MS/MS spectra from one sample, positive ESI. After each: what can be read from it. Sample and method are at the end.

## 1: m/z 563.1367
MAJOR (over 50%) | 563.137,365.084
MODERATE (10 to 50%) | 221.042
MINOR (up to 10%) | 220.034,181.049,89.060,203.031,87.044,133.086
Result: [M+Na]+ of C24H28O14; a weak lead is COc1cc(C(=O)OCC2OC(Oc3c(OC)cc(C(=O)O)cc3OC)C(O)C(O)C2O)cc(OC)c1O or something close to it. Confidence 0.61. Observed at 2.6 min.
Candidates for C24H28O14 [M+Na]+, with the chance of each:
  COc1cc(C(=O)OCC2OC(Oc3c(OC)cc(C(=O)O)cc3OC)C(O)C(O)C2O)cc(OC)c1O: 61%
  COc1cc(C(=O)OCC2OC(OC(=O)c3cc(OC)c(O)c(OC)c3)C(O)C(O)C2O)cc(OC)c1O: 12%
  something else: 27%
Fragment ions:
  563.137: C24H28NaO14+ precursor
  365.084: C15H18NaO9+ (loss of C9H10O5)
  221.042: C9H10NaO5+
  220.034: C9H9NaO5+•
  203.031: C9H8NaO4+
  181.049: C9H9O4+
  133.086: C6H13O3+
  89.060: C4H9O2+
  87.044: C4H7O2+

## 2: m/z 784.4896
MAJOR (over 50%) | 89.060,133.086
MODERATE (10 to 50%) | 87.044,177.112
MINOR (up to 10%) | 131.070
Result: [M+NH4]+ of C34H70O18, probably HO-PEG17-OH, OCCOCCOCCOCCOCCOCCOCCOCCOCCOCCOCCOCCOCCOCCOCCOCCOCCO. Confidence 0.87. Observed at 3.0 min.
Candidates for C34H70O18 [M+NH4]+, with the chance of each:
  HO-PEG17-OH, OCCOCCOCCOCCOCCOCCOCCOCCOCCOCCOCCOCCOCCOCCOCCOCCOCCO: 87%
  something else: 13%
Fragment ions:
  177.112: C8H17O4+ (piece *CCOCCOCCOCCO)
  133.086: C6H13O3+ (piece *CCOCCOCCO)
  131.070: C6H11O3+
  89.060: C4H9O2+ (piece *CCOCCO)
  87.044: C4H7O2+

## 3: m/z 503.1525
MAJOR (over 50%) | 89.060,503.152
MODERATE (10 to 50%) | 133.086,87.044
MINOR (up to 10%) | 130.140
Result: Best ion formula, uncertain: C23H28NaO11+. Another ion of the same compound would help confirm this. Confidence 0.59. Observed at 2.8 min.
Fragment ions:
  503.152: C23H28NaO11+ precursor
  133.086: C6H13O3+
  89.060: C4H9O2+
  87.044: C4H7O2+

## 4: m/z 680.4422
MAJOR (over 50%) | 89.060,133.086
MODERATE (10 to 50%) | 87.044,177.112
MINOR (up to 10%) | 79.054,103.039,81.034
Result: Likely formula C30H62O15 ([M+NH4]+, ion C30H66NO15+). Likely class: Organooxygen compounds. Confidence 0.86. Observed at 2.9 min.
Candidates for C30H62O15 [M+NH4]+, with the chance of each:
  CCOCCOCCOCCOCCOCCOCCOCCOCCOCCOCCOCCOCCOCCOCCO: 43%
  OCCOCCOCCOCCOCCOCCOCCCCOCCOCCOCCOCCOCCOCCOCCO: 17%
  something else: 40%
Fragment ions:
  177.112: C8H17O4+
  133.086: C6H13O3+
  103.039: C4H7O3+
  89.060: C4H9O2+
  87.044: C4H7O2+
  81.034: C5H5O+
  79.054: C6H7+

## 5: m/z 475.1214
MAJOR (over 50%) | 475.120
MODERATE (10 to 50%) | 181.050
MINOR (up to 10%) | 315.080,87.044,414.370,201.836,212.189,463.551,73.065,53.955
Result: Best ion formula, uncertain: C21H24NaO11+. A better scan would help confirm this. Observed at 2.8 min.

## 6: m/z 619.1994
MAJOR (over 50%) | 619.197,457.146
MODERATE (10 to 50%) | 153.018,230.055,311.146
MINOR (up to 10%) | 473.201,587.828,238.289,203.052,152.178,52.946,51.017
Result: Best ion formula, uncertain: C28H36NaO14+. Confidence 0.71. Observed at 2.7 min.
Fragment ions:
  619.197: C28H36NaO14+ precursor
  457.146: C22H26NaO9+ (loss of C6H10O5)
  311.146: C14H24NaO6+
  230.055: C11H11NaO4+•
  203.052: C6H12NaO6+
  153.018: C7H5O4+

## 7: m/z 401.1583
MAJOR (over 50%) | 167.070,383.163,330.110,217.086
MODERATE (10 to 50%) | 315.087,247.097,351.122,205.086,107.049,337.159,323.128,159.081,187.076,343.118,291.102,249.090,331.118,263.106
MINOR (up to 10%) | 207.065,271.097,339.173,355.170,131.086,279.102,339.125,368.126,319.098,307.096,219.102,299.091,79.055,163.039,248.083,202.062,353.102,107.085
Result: [M+H-H2O]+ of C22H26O8, probably syringaresinol, COc1cc(C2OCC3C(c4cc(OC)c(O)c(OC)c4)OCC23)cc(OC)c1O. Confidence 0.85. Observed at 2.9 min.
Candidates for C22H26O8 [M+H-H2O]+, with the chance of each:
  syringaresinol, COc1cc(C2OCC3C(c4cc(OC)c(O)c(OC)c4)OCC23)cc(OC)c1O: 85%
  something else: 15%
Fragment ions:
  353.102: C20H17O6+ (loss of C2H8O)
  351.122: C21H19O5+ (loss of CH6O2)
  343.118: C19H19O6+ (loss of C3H6O)
  331.118: C18H19O6+ (loss of C4H6O)
  330.110: C18H18O6+•
  323.128: C20H19O4+ (loss of C2H6O3)
  319.098: C20H15O4+ (loss of C2H10O3)
  315.087: C17H15O6+ (loss of C5H10O)
  307.096: C19H15O4+ (loss of C3H10O3)
  299.091: C17H15O5+ (loss of C5H10O2)
  291.102: C19H15O3+ (loss of C3H10O4)
  279.102: C18H15O3+ (loss of C4H10O4)
  271.097: C16H15O4+ (loss of C6H10O3)
  263.106: C18H15O2+ (loss of C4H10O5)
  249.090: C17H13O2+ (loss of C5H12O5)
  247.097: C14H15O4+ (loss of C8H10O3)
  219.102: C13H15O3+ (loss of C9H10O4)
  217.086: C13H13O3+ (loss of C9H12O4)
  207.065: C11H11O4+ (loss of C11H14O3)
  205.086: C12H13O3+ (loss of C10H12O4)
  187.076: C12H11O2+
  167.070: C9H11O3+
  163.039: C9H7O3+
  159.081: C11H11O+
  131.086: C10H11+
  107.085: C8H11+
  107.049: C7H7O+
  79.055: C6H7+

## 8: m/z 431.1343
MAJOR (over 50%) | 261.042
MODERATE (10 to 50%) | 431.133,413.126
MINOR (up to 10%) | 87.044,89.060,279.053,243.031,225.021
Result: Low-mass fragments fit 89.060 C4H9O2+, 87.044 C4H7O2+. Formula candidates: C23H19N4O5+ 0.13. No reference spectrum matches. Observed at 2.9 min.

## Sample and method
Organism: Homo sapiens
Instrument: Q Exactive
Sample: treatment: bacteriophage therapy with antibiotics; clinical group: Staphylococcus aureus device infection; method: C18 reverse phase, positive ESI, Q Exactive; material: skin swab; time: day 9; extract: ethanol-water (1:1)
Project: Bacteriophage
Accession: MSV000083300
